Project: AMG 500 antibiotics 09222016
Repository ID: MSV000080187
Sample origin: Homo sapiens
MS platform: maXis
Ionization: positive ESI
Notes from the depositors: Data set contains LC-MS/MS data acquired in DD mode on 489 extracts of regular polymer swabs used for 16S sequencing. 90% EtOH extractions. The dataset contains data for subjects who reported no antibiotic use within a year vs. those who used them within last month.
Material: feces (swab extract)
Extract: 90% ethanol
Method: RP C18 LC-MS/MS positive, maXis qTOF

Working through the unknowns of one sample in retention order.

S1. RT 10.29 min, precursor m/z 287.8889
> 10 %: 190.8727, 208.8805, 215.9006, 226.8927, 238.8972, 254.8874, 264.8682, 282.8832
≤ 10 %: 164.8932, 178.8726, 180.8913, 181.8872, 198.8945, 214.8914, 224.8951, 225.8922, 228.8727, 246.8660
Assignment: Reads as inorganic or metal-containing ion.

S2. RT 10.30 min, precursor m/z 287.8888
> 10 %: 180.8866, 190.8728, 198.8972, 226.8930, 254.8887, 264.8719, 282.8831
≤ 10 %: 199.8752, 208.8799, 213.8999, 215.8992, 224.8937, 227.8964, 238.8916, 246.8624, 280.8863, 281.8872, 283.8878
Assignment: Reads as inorganic or metal-containing ion.

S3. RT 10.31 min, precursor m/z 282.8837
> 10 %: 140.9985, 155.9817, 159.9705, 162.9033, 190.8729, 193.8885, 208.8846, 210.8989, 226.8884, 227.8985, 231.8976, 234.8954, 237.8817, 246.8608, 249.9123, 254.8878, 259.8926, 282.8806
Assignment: Reads as inorganic or metal-containing ion.

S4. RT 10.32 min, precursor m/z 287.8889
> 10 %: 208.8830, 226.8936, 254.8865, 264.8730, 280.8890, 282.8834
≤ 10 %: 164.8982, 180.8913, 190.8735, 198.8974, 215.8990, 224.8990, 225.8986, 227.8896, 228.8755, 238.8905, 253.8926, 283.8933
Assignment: Reads as inorganic or metal-containing ion.

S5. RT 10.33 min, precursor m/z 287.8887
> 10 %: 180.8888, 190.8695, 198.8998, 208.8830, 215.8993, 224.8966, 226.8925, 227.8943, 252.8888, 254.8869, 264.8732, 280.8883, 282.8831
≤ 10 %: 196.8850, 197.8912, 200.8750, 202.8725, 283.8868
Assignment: Reads as inorganic or metal-containing ion.

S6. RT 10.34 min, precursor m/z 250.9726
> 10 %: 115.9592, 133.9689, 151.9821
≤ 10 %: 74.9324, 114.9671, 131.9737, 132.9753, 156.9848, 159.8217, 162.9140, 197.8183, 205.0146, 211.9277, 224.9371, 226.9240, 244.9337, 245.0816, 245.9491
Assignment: Reads as inorganic or metal-containing ion.

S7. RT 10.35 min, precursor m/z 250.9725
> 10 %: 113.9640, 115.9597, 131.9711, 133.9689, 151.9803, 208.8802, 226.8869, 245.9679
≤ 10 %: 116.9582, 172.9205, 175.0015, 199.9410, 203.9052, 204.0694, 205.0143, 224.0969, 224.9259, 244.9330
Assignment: Reads as inorganic or metal-containing ion.

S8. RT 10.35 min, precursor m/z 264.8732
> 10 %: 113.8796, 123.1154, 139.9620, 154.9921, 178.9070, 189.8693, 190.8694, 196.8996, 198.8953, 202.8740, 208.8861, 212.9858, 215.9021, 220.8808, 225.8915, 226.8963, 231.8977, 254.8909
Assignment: Reads as inorganic or metal-containing ion.

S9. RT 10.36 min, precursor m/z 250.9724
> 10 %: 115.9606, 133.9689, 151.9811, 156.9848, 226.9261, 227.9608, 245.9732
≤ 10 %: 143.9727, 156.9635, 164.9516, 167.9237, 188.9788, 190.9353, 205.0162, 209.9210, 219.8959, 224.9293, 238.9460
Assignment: Reads as inorganic or metal-containing ion.

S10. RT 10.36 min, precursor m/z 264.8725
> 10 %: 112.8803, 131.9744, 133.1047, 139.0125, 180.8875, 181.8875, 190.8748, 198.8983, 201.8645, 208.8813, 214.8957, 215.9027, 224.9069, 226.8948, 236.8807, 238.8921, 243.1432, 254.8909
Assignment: Reads as inorganic or metal-containing ion.

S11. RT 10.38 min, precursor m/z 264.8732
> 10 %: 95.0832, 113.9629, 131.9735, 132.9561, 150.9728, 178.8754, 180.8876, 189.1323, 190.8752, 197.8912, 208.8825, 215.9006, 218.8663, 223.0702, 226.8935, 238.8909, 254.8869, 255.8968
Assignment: Reads as inorganic or metal-containing ion.

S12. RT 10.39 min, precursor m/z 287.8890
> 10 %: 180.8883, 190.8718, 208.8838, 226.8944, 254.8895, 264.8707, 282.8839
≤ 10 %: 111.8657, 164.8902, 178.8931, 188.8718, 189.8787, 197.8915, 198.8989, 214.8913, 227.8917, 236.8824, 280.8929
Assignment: Reads as inorganic or metal-containing ion.

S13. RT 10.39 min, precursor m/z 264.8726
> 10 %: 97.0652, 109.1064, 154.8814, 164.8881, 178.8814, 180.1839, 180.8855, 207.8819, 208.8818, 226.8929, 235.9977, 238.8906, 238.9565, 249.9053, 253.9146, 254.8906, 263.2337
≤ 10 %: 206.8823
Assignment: Reads as inorganic or metal-containing ion.

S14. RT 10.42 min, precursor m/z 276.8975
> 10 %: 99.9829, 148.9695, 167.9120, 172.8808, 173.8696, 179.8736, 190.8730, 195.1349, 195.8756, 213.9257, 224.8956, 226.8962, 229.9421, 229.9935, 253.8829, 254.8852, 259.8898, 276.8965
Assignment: Reads as inorganic or metal-containing ion.

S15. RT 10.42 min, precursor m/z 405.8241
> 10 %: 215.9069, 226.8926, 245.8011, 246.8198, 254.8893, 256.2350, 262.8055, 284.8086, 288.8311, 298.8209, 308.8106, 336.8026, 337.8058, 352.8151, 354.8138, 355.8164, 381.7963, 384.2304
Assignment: Reads as inorganic or metal-containing ion.

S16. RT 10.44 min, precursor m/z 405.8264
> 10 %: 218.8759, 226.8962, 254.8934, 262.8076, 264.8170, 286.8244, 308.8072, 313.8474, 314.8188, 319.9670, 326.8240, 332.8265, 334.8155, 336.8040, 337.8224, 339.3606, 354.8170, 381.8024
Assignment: Reads as inorganic or metal-containing ion.

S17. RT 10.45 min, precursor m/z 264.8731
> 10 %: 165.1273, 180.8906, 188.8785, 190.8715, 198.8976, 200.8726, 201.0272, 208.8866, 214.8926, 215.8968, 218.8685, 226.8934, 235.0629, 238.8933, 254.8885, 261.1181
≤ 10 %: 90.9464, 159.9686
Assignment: Reads as inorganic or metal-containing ion.

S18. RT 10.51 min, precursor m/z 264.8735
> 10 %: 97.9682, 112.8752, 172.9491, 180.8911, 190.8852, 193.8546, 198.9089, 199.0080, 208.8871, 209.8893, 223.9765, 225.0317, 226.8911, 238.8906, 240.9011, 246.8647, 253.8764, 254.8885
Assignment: Reads as inorganic or metal-containing ion.

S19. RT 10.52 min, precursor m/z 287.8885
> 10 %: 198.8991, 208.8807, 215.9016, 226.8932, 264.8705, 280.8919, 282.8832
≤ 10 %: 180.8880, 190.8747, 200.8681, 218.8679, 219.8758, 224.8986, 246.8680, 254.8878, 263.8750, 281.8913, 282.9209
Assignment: Reads as inorganic or metal-containing ion.

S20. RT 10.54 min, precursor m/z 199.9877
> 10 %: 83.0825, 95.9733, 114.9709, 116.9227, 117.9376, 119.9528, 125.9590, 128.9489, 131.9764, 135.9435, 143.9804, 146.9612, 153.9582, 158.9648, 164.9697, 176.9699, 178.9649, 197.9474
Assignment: Reads as inorganic or metal-containing ion.

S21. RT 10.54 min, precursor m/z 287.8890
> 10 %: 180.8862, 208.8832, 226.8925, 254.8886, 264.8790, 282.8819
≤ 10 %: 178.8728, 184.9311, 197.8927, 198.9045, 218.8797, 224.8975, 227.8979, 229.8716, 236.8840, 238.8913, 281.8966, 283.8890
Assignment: Reads as inorganic or metal-containing ion.

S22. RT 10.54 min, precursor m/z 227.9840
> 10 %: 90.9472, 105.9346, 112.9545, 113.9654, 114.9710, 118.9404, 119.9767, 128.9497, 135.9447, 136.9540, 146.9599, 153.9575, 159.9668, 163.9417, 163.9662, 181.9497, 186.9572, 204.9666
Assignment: Reads as inorganic or metal-containing ion.

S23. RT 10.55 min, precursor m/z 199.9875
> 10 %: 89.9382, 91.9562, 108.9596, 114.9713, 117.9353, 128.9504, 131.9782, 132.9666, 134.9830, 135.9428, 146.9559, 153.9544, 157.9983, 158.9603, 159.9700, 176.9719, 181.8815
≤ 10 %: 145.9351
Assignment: Reads as inorganic or metal-containing ion.

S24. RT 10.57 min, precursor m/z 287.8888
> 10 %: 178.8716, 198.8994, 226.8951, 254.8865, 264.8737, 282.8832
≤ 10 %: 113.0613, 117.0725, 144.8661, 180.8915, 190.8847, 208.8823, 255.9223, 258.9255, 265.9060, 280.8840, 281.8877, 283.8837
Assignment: Reads as inorganic or metal-containing ion.

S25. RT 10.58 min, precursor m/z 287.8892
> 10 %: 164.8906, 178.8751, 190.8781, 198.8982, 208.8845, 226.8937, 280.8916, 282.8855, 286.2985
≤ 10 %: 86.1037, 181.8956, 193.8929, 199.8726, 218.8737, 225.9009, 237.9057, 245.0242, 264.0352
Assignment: Reads as inorganic or metal-containing ion.
